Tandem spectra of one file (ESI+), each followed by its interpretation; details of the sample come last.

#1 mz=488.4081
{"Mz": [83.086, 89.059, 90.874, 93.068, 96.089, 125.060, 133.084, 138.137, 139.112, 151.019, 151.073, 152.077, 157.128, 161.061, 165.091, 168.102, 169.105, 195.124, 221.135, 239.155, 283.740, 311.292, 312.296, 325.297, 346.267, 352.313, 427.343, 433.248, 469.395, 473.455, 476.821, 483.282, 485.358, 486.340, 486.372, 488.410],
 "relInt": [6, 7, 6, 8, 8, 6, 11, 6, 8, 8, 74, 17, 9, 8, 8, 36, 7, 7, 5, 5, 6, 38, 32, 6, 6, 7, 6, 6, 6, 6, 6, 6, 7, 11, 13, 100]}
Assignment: Likely formula C31H53NO3 ([M+H]+, ion C31H54NO3+). RT = 510 s

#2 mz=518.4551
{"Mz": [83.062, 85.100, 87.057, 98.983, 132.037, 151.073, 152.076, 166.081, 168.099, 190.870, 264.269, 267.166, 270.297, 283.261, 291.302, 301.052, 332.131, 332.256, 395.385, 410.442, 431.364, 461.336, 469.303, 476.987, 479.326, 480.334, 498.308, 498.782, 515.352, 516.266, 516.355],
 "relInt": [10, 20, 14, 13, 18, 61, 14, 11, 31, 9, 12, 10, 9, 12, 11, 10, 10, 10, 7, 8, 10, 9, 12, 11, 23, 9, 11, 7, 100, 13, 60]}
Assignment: Tentative composition C33H60NO3+. This scan alone may not settle the call. Much of the strong signal is not assigned to this ion. RT = 568 s

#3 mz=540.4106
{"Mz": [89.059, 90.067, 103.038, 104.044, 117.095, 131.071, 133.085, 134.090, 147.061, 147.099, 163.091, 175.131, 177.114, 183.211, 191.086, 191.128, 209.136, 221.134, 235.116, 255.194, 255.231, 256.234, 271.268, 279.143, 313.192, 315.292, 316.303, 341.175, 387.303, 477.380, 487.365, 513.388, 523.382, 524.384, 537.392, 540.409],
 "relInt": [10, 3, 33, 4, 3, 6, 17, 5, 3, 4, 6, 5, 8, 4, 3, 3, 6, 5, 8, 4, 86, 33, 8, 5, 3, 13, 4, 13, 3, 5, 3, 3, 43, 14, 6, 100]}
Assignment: Likely CCCCCCCCCCCCCOCCOCCOCCOCCOCCOCCOCC(=O)O or a close isomer (C27H54O9, [M+NH4]+). Estimated probability 0.71. RT = 415 s.
Possible structures for C27H54O9 [M+NH4]+ (probability): CCCCCCCCCCCCCOCCOCCOCCOCCOCCOCCOCC(=O)O 71% | none of these 29%
Peaks: 89.059 = C4H9O2+ | 103.038 = C4H7O3+ | 175.131 = C9H19O3+ | 183.211 = C13H27+ | 209.136 = C9H21O5+ | 235.116 = C10H19O6+ | 255.194 = C15H27O3+ | 255.231 = C16H31O2+ | 279.143 = C12H23O7+ | 523.382 = C27H55O9+ loss of NH3 | 540.409 = C27H58NO9+ precursor

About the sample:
Organism or sample type: Homo sapiens
Acquired on: maXis impact HD
Study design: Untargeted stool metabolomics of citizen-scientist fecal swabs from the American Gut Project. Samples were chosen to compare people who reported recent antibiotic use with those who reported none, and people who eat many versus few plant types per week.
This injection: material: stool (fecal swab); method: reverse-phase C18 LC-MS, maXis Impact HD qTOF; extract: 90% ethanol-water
Dataset: American Gut Phase 1 - Metabolomics
Tags: human, stool, fecal, metabolome
Repository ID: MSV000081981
